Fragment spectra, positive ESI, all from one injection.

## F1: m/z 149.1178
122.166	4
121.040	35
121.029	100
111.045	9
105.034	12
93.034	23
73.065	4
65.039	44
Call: Peaks explained: 73.065 C4H9O+, 65.039 C5H5+. Tentative composition C7H17O3+. The spectrum may be mixed. Retention 1459 s. Collision energy 40.

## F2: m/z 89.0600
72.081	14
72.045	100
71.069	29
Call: Tentative composition C4H9O2+. Possibly formed in the source. Retention 1460 s. Collision energy 40.

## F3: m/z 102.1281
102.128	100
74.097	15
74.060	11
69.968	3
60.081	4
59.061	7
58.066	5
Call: Precursor loses C2H4 to 74.097. Fragment formulas: 74.097 C4H12N+, 58.066 C3H8N+. [M+H]+ of C6H15N; a weak lead is Triethylamine, CCN(CC)CC or something close to it. The spectrum may be mixed. Retention 1460 s. Collision energy 40.
Candidates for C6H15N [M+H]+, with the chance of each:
  Triethylamine, CCN(CC)CC 0.45
  not listed 0.55

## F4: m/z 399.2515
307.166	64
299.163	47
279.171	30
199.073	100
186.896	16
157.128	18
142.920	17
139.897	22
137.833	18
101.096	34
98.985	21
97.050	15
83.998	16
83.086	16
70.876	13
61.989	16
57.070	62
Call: Fragments: 199.073 C6H16O5P+, 57.070 C4H9+. Likely Tri(butoxyethyl)phosphate, CCCCOCCOP(=O)(OCCOCCCC)OCCOCCCC (C18H39O7P, [M+H]+). Retention 1460 s. Collision energy 40.
Candidates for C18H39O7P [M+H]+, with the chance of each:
  Tri(butoxyethyl)phosphate, CCCCOCCOP(=O)(OCCOCCCC)OCCOCCCC 0.71
  not listed 0.29

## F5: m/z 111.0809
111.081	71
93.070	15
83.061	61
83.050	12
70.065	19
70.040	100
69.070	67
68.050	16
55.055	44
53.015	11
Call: Precursor loses C2H2O to 69.070. Fragments with one fitting formula: 83.061 C4H7N2+, 70.065 C4H8N+, 70.040 C2H4N3+, 69.070 C5H9+, 55.055 C4H7+. Commonly read as 70.065 (proline immonium), though other structures fit. The spectrum may be mixed. Retention 1461 s. Collision energy 40.

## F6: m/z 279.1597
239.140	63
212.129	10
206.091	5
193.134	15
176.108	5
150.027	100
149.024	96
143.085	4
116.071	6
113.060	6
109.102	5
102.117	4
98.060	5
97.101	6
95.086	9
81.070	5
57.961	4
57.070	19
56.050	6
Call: Fragment formulas: 149.024 C8H5O3+, 113.060 C6H9O2+, 95.086 C7H11+, 57.070 C4H9+. Composition C16H23O4+; not identified further. Some main peaks are unassigned, so the spectrum may be mixed. Retention 1461 s. Collision energy 40.

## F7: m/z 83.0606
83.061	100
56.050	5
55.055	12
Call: Precursor loses HCN to 56.050. C4H7N2+; most likely C4H6N2 as [M+H]+. No structure assigned. Retention 1462 s. Collision energy 40.

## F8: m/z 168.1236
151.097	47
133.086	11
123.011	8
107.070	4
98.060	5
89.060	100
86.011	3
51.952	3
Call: Precursor loses NH3 to 151.097, H2O + NH3 to 133.086. [M+NH4]+ of C6H14O4; a weak lead is Triethylene glycol, OCCOCCOCCO or something close to it. Retention 1463 s. Collision energy 40.
Candidates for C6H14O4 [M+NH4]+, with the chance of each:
  Triethylene glycol, OCCOCCOCCO 0.49
  not listed 0.51

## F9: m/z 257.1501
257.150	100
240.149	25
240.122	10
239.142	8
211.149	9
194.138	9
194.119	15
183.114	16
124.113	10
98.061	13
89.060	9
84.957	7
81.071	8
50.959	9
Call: Tentative composition C12H21N2O4+. This spectrum alone may not be enough to confirm it. Retention 1463 s. Collision energy 40.

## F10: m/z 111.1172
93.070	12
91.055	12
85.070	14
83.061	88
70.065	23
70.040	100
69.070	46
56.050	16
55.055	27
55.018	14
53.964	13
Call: Precursor loses C3H6 to 69.070. Fragments with one fitting formula: 69.070 C5H9+, 55.055 C4H7+. The spectrum may be mixed. Retention 1464 s. Collision energy 40.

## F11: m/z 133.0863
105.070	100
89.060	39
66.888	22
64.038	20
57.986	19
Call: Tentative composition C6H13O3+. Retention 1466 s. Collision energy 40.

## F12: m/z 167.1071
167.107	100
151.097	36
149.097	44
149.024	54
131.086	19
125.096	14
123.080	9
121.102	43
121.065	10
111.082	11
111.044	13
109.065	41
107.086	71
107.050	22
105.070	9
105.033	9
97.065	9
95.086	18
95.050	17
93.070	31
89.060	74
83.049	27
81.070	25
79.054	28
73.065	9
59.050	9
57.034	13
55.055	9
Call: Precursor loses H2O to 149.097, CH2O2 to 121.102, C2H4O2 to 107.086, C6H6 to 89.060. C10H15O2+; most likely C10H14O2 as [M+H]+. No structure assigned. This scan alone may not settle the call. Retention 1466 s. Collision energy 40.

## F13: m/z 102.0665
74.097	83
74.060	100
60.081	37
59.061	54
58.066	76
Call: Precursor loses HNCO to 59.061. C3H8N3O+; most likely C3H7N3O as [M+H]+. No structure assigned. The spectrum may be mixed. Retention 1466 s. Collision energy 40.

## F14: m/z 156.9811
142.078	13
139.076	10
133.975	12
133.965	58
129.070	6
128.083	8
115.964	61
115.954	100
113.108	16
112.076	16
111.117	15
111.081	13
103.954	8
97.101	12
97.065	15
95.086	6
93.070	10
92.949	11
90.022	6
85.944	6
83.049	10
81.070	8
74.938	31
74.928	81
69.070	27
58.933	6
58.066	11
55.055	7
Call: Unknown. The spectrum may be mixed. Retention 1467 s. Collision energy 40.

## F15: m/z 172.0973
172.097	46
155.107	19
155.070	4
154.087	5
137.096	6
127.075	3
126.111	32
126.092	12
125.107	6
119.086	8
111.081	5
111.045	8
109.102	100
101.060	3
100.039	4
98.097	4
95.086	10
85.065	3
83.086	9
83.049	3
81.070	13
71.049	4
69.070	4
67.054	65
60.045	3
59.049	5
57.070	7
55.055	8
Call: Composition C8H14NO3+; not identified further. The spectrum may be mixed. Retention 1468 s. Collision energy 40.

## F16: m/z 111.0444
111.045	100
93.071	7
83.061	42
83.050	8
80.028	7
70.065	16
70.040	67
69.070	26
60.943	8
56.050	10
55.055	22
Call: Fragments with one fitting formula: 83.050 C5H7O+, 70.040 C2H4N3+, 55.055 C4H7+. The spectrum may be mixed. Retention 1468 s. Collision energy 40.

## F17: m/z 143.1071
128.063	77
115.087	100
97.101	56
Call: Precursor loses CH2O2 to 97.101. Composition C8H15O2+; not identified further. Retention 1471 s. Collision energy 40.

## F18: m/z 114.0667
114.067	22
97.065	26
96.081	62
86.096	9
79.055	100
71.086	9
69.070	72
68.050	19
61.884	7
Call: Tentative composition C4H8N3O+. The spectrum may be mixed. Retention 1472 s. Collision energy 40.

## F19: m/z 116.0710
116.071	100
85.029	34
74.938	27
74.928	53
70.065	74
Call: Precursor loses CH5N to 85.029, CH2O2 to 70.065. C5H10NO2+; most likely C5H9NO2 as [M+H]+. No structure assigned. Retention 1472 s. Collision energy 40.
Candidates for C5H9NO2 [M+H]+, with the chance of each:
  Proline, O=C(O)C1CCCN1 0.41
  Allylglycine, C=CCC(N)C(=O)O 0.03
  not listed 0.56

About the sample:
MS platform: Thermo Q Exactive HF-X Orbitrap
Run type: pooled QC
Method: positive ion data-dependent MS/MS
This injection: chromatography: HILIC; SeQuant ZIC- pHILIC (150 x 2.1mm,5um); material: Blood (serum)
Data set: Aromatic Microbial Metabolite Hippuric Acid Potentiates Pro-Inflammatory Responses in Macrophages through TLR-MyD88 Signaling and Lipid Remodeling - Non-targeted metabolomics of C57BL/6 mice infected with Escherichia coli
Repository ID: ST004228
